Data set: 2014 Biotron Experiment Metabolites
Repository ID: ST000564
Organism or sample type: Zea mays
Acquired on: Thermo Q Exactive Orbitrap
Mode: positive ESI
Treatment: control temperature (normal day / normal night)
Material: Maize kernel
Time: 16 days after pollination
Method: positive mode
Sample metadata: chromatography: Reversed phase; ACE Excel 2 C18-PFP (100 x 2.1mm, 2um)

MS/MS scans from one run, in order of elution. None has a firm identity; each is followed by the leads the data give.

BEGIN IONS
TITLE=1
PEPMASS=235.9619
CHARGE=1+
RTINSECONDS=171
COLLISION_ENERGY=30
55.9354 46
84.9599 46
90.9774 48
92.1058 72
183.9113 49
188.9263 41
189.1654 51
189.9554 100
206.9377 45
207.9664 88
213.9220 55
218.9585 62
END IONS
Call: Likely inorganic or metal-containing ion.

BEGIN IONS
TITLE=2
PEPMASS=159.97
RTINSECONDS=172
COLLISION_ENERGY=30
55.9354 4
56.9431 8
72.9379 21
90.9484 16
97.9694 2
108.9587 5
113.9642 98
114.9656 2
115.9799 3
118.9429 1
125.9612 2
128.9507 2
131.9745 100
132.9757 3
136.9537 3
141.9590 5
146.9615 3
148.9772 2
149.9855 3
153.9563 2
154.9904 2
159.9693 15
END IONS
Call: Likely inorganic or metal-containing ion.

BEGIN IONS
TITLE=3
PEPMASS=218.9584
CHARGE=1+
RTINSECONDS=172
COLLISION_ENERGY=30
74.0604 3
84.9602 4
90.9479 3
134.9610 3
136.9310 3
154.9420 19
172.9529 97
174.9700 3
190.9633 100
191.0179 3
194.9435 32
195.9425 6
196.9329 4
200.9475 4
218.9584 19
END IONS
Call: Likely inorganic or metal-containing ion.

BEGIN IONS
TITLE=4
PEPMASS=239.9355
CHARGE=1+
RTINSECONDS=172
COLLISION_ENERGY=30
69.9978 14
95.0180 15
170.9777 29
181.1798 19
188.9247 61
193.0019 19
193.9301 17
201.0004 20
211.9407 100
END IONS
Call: No confident formula. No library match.

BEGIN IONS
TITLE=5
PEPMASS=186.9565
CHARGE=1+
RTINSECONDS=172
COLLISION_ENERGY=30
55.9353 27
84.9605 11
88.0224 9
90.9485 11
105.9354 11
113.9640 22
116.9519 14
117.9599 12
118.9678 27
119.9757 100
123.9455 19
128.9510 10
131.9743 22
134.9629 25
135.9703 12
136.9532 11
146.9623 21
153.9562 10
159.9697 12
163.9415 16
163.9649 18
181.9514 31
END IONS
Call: Likely inorganic or metal-containing ion. The spectrum may be mixed.

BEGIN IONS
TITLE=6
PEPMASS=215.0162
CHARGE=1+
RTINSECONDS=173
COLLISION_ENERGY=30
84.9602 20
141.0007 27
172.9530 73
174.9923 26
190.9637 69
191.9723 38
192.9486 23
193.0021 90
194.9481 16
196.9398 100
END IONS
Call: Likely inorganic or metal-containing ion.

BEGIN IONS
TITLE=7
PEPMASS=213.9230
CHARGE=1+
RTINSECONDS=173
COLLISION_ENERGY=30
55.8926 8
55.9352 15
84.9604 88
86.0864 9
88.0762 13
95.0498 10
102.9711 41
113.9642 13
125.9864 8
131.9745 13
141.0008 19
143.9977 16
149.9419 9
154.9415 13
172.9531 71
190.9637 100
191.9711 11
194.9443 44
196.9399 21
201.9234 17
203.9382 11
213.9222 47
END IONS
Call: Likely inorganic or metal-containing ion.

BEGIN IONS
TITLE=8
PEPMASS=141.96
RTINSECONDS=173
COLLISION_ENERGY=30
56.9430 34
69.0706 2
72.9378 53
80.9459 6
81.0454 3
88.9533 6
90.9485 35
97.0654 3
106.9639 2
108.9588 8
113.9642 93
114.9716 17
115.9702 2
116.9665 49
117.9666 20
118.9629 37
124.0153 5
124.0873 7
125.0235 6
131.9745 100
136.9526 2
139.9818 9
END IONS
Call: Likely inorganic or metal-containing ion.

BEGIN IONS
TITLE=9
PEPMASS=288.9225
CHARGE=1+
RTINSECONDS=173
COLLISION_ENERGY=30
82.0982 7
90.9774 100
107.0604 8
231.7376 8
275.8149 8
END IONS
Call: Likely inorganic or metal-containing ion.

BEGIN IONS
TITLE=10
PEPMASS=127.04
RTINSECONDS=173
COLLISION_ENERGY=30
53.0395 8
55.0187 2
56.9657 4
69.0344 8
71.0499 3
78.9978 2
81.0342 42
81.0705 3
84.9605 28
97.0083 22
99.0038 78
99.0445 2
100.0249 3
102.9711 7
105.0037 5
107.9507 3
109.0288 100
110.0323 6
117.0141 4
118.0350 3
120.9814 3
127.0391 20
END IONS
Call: Fragments with one fitting formula: 81.0342 C5H5O+, 69.0344 C4H5O+, 53.0395 C4H5+. No confident formula. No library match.

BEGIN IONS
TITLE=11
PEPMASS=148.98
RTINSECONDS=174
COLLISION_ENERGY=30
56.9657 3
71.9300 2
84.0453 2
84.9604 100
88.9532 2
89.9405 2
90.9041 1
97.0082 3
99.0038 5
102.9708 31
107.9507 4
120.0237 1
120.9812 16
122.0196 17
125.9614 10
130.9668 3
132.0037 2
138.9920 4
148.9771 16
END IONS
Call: Likely inorganic or metal-containing ion.

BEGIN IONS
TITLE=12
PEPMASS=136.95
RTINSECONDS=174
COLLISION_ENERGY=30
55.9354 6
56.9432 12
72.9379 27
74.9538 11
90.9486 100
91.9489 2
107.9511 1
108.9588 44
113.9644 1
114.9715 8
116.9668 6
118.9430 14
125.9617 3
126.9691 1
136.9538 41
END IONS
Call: Likely inorganic or metal-containing ion.

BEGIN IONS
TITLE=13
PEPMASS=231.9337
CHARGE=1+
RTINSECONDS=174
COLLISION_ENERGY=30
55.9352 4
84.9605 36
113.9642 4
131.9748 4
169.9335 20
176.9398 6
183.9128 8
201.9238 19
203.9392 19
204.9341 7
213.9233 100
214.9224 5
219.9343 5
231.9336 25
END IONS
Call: Likely inorganic or metal-containing ion.

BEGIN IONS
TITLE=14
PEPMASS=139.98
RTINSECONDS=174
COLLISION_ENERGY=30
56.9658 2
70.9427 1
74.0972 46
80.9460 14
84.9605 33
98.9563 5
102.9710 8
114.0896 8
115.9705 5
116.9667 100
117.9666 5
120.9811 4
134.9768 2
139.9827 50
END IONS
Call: Likely inorganic or metal-containing ion. The spectrum may be mixed.

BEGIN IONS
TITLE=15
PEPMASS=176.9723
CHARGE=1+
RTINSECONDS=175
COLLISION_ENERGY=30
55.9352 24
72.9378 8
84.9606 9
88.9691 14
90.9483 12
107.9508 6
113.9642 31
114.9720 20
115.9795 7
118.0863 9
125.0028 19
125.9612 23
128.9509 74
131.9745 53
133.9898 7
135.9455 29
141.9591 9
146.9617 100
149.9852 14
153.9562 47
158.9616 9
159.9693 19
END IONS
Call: Likely inorganic or metal-containing ion.

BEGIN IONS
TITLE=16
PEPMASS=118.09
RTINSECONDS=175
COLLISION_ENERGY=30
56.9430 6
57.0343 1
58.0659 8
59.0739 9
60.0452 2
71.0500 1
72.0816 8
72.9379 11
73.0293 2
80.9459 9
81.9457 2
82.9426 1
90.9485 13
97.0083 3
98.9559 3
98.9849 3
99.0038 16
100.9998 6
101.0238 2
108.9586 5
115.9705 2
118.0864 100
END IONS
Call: No confident formula. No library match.

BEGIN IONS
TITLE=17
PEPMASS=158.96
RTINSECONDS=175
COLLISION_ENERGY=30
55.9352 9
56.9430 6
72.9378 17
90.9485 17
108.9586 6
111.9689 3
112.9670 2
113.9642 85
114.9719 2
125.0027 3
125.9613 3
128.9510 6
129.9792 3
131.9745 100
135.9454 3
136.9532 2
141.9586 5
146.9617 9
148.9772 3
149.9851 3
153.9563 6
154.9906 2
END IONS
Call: Likely inorganic or metal-containing ion.

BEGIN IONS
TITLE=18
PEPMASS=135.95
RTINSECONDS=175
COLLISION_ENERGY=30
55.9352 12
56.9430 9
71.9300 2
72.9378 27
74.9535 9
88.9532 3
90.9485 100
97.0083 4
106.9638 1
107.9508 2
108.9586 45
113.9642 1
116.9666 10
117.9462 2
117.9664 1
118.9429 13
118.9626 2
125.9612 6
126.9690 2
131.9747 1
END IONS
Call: Likely inorganic or metal-containing ion.

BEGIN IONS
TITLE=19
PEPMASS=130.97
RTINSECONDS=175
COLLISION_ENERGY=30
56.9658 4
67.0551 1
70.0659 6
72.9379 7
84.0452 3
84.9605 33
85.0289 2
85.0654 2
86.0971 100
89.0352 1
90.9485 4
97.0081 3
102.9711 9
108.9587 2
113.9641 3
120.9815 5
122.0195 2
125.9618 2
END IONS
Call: No confident formula. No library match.

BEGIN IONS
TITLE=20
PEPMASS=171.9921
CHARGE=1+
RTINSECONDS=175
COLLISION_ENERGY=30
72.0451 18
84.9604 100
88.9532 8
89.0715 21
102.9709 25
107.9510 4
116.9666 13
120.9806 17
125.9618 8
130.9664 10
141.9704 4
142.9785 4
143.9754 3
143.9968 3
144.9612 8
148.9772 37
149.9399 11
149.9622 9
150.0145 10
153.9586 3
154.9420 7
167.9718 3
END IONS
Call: Reads as calcium adduct ion (CaC5H5N2ONa+).

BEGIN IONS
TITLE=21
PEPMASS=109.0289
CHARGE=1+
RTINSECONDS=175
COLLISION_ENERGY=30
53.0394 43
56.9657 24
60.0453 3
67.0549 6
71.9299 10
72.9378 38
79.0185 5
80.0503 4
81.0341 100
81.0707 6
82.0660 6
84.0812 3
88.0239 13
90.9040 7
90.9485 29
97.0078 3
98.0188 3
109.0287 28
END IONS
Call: Fragments with one fitting formula: 81.0341 C5H5O+, 53.0394 C4H5+. No confident formula. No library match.

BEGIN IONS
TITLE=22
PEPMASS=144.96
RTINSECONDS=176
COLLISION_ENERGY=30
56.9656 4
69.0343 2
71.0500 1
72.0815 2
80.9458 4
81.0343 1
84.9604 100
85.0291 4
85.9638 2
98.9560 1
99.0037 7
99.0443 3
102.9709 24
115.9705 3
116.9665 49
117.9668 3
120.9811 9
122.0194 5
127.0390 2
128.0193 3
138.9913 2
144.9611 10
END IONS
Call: Likely inorganic or metal-containing ion.
